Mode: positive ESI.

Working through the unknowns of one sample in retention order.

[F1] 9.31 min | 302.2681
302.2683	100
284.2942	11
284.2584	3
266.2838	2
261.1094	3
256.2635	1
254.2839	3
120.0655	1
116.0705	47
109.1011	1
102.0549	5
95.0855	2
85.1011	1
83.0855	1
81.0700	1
Tentatively CCCCCCCCCCCCCNC(C(=O)O)C(C)O or a related isomer (C17H35NO3, [M+H]+). Estimated probability 0.69.
Possible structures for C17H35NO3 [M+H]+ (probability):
  CCCCCCCCCCCCCNC(C(=O)O)C(C)O, p=0.69
  something else, p=0.31
Assigned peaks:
  302.2683 = C17H36NO3+ precursor
  284.2584 = C17H34NO2+ loss of H2O
  116.0705 = C5H10NO2+
  102.0549 = C4H8NO2+
  95.0855 = C7H11+

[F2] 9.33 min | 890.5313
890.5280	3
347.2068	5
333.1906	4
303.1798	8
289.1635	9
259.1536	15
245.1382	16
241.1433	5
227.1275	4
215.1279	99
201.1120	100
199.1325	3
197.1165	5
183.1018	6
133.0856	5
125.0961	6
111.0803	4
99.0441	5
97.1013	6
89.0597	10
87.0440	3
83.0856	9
Ion formula probably C41H80NO19+. Estimated probability 0.54.
Possible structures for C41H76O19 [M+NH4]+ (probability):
  O=C(O)CCCCCCCC(=O)OCCOCCOCCOCCOCCOCCOCCOCCOCCOCCOCCOCCOC(=O)CCCCCCC(=O)O (in silico), p=0.13
  something else, p=0.87
Assigned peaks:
  890.5280 = C41H80NO19+ precursor
  347.2068 = C17H31O7+
  303.1798 = C15H27O6+
  289.1635 = C14H25O6+
  259.1536 = C13H23O5+
  245.1382 = C12H21O5+
  241.1433 = C13H21O4+
  227.1275 = C12H19O4+
  215.1279 = C11H19O4+
  201.1120 = C10H17O4+
  197.1165 = C11H17O3+
  183.1018 = C10H15O3+
  133.0856 = C6H13O3+
  125.0961 = C8H13O+
  111.0803 = C7H11O+
  99.0441 = C5H7O2+
  97.1013 = C7H13+
  89.0597 = C4H9O2+
  83.0856 = C6H11+

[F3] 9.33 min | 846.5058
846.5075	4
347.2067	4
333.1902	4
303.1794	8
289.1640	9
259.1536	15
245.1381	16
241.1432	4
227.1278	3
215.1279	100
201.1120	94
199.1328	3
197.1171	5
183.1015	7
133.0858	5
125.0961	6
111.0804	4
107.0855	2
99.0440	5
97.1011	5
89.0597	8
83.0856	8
Ion C39H76NO18+, likely [M+NH4]+ of C39H72O18; structure open. Estimated probability 0.78.
Possible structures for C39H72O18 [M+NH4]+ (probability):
  O=C(O)CCCCCCCC(=O)OCCOCCOCCOCCOCCOCCOCCOCCOCCOCCOCCOC(=O)CCCCCCC(=O)O (in silico), p=0.22
  something else, p=0.78
Assigned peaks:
  846.5075 = C39H76NO18+ precursor
  333.1902 = C16H29O7+
  303.1794 = C15H27O6+
  289.1640 = C14H25O6+
  259.1536 = C13H23O5+
  245.1381 = C12H21O5+
  215.1279 = C11H19O4+
  201.1120 = C10H17O4+
  197.1171 = C11H17O3+
  183.1015 = C10H15O3+
  133.0858 = C6H13O3+
  125.0961 = C8H13O+
  99.0440 = C5H7O2+
  97.1011 = C7H13+
  89.0597 = C4H9O2+
  83.0856 = C6H11+

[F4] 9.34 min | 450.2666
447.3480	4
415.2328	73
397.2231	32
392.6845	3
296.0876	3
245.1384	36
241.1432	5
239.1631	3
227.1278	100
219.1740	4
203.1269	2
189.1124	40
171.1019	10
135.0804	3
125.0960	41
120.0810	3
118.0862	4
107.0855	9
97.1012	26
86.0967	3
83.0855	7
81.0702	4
Ion formula probably C21H40NO9+.
Assigned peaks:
  415.2328 = C21H35O8+ loss of H2O + NH3
  397.2231 = C21H33O7+ loss of 2 H2O + NH3
  245.1384 = C12H21O5+
  241.1432 = C13H21O4+
  227.1278 = C12H19O4+
  189.1124 = C9H17O4+
  171.1019 = C9H15O3+
  125.0960 = C8H13O+
  107.0855 = C8H11+
  97.1012 = C7H13+
  83.0855 = C6H11+

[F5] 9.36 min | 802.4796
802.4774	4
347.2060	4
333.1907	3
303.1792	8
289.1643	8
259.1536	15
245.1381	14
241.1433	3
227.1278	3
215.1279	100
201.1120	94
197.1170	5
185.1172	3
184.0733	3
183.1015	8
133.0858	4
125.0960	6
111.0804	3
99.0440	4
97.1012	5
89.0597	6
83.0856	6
Ion C37H72NO17+, likely [M+NH4]+ of C37H68O17; structure open. Estimated probability 0.79.
Possible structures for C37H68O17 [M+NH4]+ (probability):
  O=C(O)CCCCCCCC(=O)OCCOCCOCCOCCOCCOCCOCCOCCOCCOCCOC(=O)CCCCCCC(=O)O (in silico), p=0.20
  something else, p=0.80
Assigned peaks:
  802.4774 = C37H72NO17+ precursor
  303.1792 = C15H27O6+
  289.1643 = C14H25O6+
  259.1536 = C13H23O5+
  245.1381 = C12H21O5+
  215.1279 = C11H19O4+
  201.1120 = C10H17O4+
  197.1170 = C11H17O3+
  183.1015 = C10H15O3+
  125.0960 = C8H13O+
  99.0440 = C5H7O2+
  97.1012 = C7H13+
  89.0597 = C4H9O2+
  83.0856 = C6H11+

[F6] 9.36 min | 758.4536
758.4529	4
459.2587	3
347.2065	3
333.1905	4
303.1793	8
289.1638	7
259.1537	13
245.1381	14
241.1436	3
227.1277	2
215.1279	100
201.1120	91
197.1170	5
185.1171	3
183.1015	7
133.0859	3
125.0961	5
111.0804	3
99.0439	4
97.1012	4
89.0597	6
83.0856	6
Ion C35H68NO16+, likely [M+NH4]+ of C35H64O16; structure open. Estimated probability 0.88.
Possible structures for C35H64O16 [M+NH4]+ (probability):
  O=C(O)CCCCCCCC(=O)OCCOCCOCCOCCOCCOCCOCCOCCOCCOC(=O)CCCCCCC(=O)O (in silico), p=0.15
  something else, p=0.85
Assigned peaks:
  758.4529 = C35H68NO16+ precursor
  303.1793 = C15H27O6+
  289.1638 = C14H25O6+
  259.1537 = C13H23O5+
  245.1381 = C12H21O5+
  215.1279 = C11H19O4+
  201.1120 = C10H17O4+
  197.1170 = C11H17O3+
  183.1015 = C10H15O3+
  125.0961 = C8H13O+
  99.0439 = C5H7O2+
  97.1012 = C7H13+
  89.0597 = C4H9O2+
  83.0856 = C6H11+

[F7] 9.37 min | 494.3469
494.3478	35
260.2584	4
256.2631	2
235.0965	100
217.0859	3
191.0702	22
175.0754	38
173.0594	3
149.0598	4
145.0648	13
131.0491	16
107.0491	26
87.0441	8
Ion formula probably C28H48NO6+. Estimated probability 0.61.
Assigned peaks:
  494.3478 = C28H48NO6+ precursor
  260.2584 = C15H34NO2+
  235.0965 = C13H15O4+
  191.0702 = C11H11O3+
  175.0754 = C11H11O2+
  149.0598 = C9H9O2+
  145.0648 = C10H9O+
  131.0491 = C9H7O+
  107.0491 = C7H7O+
  87.0441 = C4H7O2+

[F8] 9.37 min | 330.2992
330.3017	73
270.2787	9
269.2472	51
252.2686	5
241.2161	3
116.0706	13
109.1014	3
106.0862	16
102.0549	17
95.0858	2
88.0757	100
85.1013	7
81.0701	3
Tentatively N,N-bis(2-hydroxyethyl)pentadecanamide, CCCCCCCCCCCCCCC(=O)N(CCO)CCO or a related isomer (C19H39NO3, [M+H]+). Estimated probability 0.51.
Possible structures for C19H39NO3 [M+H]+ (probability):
  N,N-bis(2-hydroxyethyl)pentadecanamide, CCCCCCCCCCCCCCC(=O)N(CCO)CCO, p=0.51
  something else, p=0.49
Assigned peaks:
  330.3017 = C19H40NO3+ precursor
  270.2787 = C17H36NO+ loss of C2H4O2
  269.2472 = C17H33O2+ loss of C2H7NO
  252.2686 = C17H34N+ loss of C2H6O3
  116.0706 = C5H10NO2+
  106.0862 = C4H12NO2+
  102.0549 = C4H8NO2+
  88.0757 = C4H10NO+
  85.1013 = C6H13+

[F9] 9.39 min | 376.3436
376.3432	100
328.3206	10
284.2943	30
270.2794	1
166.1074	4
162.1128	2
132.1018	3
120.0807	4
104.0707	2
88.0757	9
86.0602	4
Ion formula probably C21H46NO4+. Estimated probability 0.74.
Assigned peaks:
  376.3432 = C21H46NO4+ precursor
  328.3206 = C20H42NO2+ loss of CH4O2
  284.2943 = C18H38NO+ loss of C3H8O3
  166.1074 = C6H16NO4+
  162.1128 = C7H16NO3+
  132.1018 = C6H14NO2+
  120.0807 = C8H10N+
  104.0707 = C4H10NO2+
  88.0757 = C4H10NO+
  86.0602 = C4H8NO+

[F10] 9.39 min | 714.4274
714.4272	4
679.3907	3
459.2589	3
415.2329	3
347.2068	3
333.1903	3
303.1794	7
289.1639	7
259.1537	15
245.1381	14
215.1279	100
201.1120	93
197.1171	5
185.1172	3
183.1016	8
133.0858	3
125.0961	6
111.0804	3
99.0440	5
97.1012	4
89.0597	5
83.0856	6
Ion C33H64NO15+, likely [M+NH4]+ of C33H60O15; structure open. Estimated probability 0.80.
Possible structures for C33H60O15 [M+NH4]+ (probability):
  O=C(O)CCCCCCCC(=O)OCCOCCOCCOCCOCCOCCOCCOCCOC(=O)CCCCCCC(=O)O (in silico), p=0.17
  something else, p=0.83
Assigned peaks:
  714.4272 = C33H64NO15+ precursor
  303.1794 = C15H27O6+
  289.1639 = C14H25O6+
  259.1537 = C13H23O5+
  245.1381 = C12H21O5+
  215.1279 = C11H19O4+
  201.1120 = C10H17O4+
  197.1171 = C11H17O3+
  183.1016 = C10H15O3+
  125.0961 = C8H13O+
  99.0440 = C5H7O2+
  97.1012 = C7H13+
  89.0597 = C4H9O2+
  83.0856 = C6H11+

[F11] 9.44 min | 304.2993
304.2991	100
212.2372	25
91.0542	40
[M]+ of C21H38N: Benzododecinium, CCCCCCCCCCCC[N+](C)(C)Cc1ccccc1, or an isomer much like it. Estimated probability 0.96.
Possible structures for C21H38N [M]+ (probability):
  Benzododecinium, CCCCCCCCCCCC[N+](C)(C)Cc1ccccc1, p=0.48
  something else, p=0.52
Assigned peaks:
  304.2991 = C21H38N+ precursor
  212.2372 = C14H30N+ loss of C7H8
  91.0542 = C7H7+

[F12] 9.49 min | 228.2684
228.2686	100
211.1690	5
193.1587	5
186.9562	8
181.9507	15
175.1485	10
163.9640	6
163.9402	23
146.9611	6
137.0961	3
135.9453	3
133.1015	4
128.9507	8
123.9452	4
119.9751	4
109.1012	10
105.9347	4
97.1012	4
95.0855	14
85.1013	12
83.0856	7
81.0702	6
Ion formula probably C15H34N+.

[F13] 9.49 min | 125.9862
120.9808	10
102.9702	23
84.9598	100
Probably not a sample metabolite as such: calcium adduct ion, CaC3H4NO2+. Estimated probability 0.65.

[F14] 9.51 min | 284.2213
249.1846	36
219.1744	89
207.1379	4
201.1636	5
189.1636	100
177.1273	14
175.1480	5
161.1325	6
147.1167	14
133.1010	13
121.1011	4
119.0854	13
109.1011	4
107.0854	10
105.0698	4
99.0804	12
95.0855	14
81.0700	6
Ion C16H30NO3+, likely [M+NH4]+ of C16H26O3; structure open. Estimated probability 0.88.
Assigned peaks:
  249.1846 = C16H25O2+ loss of H2O + NH3
  219.1744 = C15H23O+ loss of CH7NO2
  201.1636 = C15H21+ loss of CH9NO3
  189.1636 = C14H21+ loss of C2H9NO3
  175.1480 = C13H19+
  147.1167 = C11H15+
  133.1010 = C10H13+
  121.1011 = C9H13+
  119.0854 = C9H11+
  107.0854 = C8H11+
  99.0804 = C6H11O+
  95.0855 = C7H11+
  81.0700 = C6H9+

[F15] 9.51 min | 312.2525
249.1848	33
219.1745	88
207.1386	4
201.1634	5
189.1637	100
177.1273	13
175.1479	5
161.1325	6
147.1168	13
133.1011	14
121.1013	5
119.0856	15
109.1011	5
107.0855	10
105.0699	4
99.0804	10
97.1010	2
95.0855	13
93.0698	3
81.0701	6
Ranked ion formulas (unconfirmed): C18H34NO3+ (score 0.77, explains 75%). If C18H34NO3+: assigned ions: 249.1848 C16H25O2+, 219.1745 C15H23O+, 201.1634 C15H21+, 161.1325 C12H17+, 147.1168 C11H15+, 133.1011 C10H13+, 121.1013 C9H13+, 119.0856 C9H11+, 109.1011 C8H13+, 107.0855 C8H11+, 105.0699 C8H9+, 99.0804 C6H11O+, 95.0855 C7H11+, 81.0701 C6H9+. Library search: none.

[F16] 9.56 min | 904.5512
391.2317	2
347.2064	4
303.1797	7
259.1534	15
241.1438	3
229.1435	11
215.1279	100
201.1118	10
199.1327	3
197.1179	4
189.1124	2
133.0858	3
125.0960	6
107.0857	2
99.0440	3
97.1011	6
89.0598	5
Ion formula probably C42H82NO19+. Estimated probability 0.54.
Possible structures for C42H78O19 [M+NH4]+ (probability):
  O=C(O)CCCCCCCC(=O)OCCOCCOCCOCCOCCOCCOCCOCCOCCOCCOCCOCCOC(=O)CCCCCCCC(=O)O (in silico), p=0.13
  something else, p=0.87
Assigned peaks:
  347.2064 = C17H31O7+
  303.1797 = C15H27O6+
  259.1534 = C13H23O5+
  229.1435 = C12H21O4+
  215.1279 = C11H19O4+
  201.1118 = C10H17O4+
  197.1179 = C11H17O3+
  125.0960 = C8H13O+
  97.1011 = C7H13+
  89.0598 = C4H9O2+

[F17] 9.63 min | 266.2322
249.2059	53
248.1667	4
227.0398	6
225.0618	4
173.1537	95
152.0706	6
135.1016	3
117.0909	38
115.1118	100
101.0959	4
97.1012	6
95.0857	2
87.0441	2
[M+NH4]+ of C13H28O4, probably Tri(propylene glycol) butyl ether, CCCCOCC(C)OCC(C)OCC(C)O. Estimated probability 0.71.
Possible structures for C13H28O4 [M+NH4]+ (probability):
  Tri(propylene glycol) butyl ether, CCCCOCC(C)OCC(C)OCC(C)O, p=0.71
  3-[3-(3-butoxypropoxy)propoxy]propan-1-ol, CCCCOCCCOCCCOCCCO, p=0.08
  something else, p=0.21
Assigned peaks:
  249.2059 = C13H29O4+ loss of NH3
  173.1537 = C10H21O2+ from *C(C)COC(C)COCCCC
  117.0909 = C6H13O2+ from *CC(C)OCC(C)O
  115.1118 = C7H15O+ from *C(C)COCCCC
  101.0959 = C6H13O+
  97.1012 = C7H13+

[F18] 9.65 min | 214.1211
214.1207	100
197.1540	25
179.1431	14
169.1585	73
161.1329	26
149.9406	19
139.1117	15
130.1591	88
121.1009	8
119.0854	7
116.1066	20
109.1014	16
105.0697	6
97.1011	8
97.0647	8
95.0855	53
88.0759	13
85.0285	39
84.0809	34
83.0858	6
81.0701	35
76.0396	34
By mass alone: 161.1329 C12H17+, 130.1591 C8H20N+, 121.1009 C9H13+, 119.0854 C9H11+, 109.1014 C8H13+, 105.0697 C8H9+, 97.1011 C7H13+, 95.0855 C7H11+, 88.0759 C4H10NO+, 84.0809 C5H10N+, 83.0858 C6H11+, 81.0701 C6H9+. Often a marker: 84.0809 (lysine or pipecolate immonium); isomers are possible. No formula scored well. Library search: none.

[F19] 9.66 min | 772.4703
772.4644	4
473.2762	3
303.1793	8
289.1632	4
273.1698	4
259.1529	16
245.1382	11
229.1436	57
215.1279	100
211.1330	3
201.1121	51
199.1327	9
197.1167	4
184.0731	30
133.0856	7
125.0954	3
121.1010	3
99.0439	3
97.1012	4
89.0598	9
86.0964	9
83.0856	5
By mass alone: 89.0598 C4H9O2+, 86.0964 C5H12N+, 83.0856 C6H11+. No formula scored well. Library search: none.

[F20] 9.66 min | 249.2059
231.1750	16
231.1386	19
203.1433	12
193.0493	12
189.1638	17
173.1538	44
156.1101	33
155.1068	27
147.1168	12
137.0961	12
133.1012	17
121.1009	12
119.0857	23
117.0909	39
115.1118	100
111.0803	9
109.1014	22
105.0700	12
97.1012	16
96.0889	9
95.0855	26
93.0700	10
Ion C13H29O4+, likely [M+H]+ of C13H28O4; structure open. Estimated probability 0.89.
Assigned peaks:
  173.1538 = C10H21O2+ loss of C3H8O2
  147.1168 = C11H15+
  133.1012 = C10H13+
  121.1009 = C9H13+
  119.0857 = C9H11+
  117.0909 = C6H13O2+
  115.1118 = C7H15O+
  111.0803 = C7H11O+
  109.1014 = C8H13+
  105.0700 = C8H9+
  97.1012 = C7H13+
  95.0855 = C7H11+
  93.0700 = C7H9+

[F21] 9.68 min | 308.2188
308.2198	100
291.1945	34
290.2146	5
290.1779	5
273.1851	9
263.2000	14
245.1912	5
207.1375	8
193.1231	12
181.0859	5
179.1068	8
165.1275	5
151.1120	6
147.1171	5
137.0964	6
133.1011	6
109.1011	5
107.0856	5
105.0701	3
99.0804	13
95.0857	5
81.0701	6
Ion formula probably C16H31NNaO3+. This scan alone may not settle the call. Estimated probability 0.82.
Assigned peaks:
  308.2198 = C16H31NNaO3+ precursor
  291.1945 = C16H28NaO3+ loss of NH3
  207.1375 = C13H19O2+
  165.1275 = C11H17O+
  151.1120 = C10H15O+
  147.1171 = C11H15+
  137.0964 = C9H13O+
  133.1011 = C10H13+
  109.1011 = C8H13+
  107.0856 = C8H11+
  105.0701 = C8H9+
  99.0804 = C6H11O+
  95.0857 = C7H11+
  81.0701 = C6H9+

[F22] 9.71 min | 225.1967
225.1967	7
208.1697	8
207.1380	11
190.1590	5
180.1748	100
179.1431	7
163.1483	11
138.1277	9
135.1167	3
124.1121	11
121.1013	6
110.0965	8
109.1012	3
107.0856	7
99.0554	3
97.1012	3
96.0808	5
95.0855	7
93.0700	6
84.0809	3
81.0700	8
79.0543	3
Ion C13H25N2O+, likely [M+H]+ of C13H24N2O; structure open. Estimated probability 0.72.
Assigned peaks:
  225.1967 = C13H25N2O+ precursor
  208.1697 = C13H22NO+ loss of NH3
  190.1590 = C13H20N+ loss of H2O + NH3
  180.1748 = C12H22N+ loss of CH3NO
  179.1431 = C12H19O+ loss of CH6N2
  163.1483 = C12H19+ loss of CH6N2O
  138.1277 = C9H16N+ loss of C4H9NO
  124.1121 = C8H14N+
  121.1013 = C9H13+
  110.0965 = C7H12N+
  107.0856 = C8H11+
  96.0808 = C6H10N+
  95.0855 = C7H11+
  93.0700 = C7H9+
  81.0700 = C6H9+
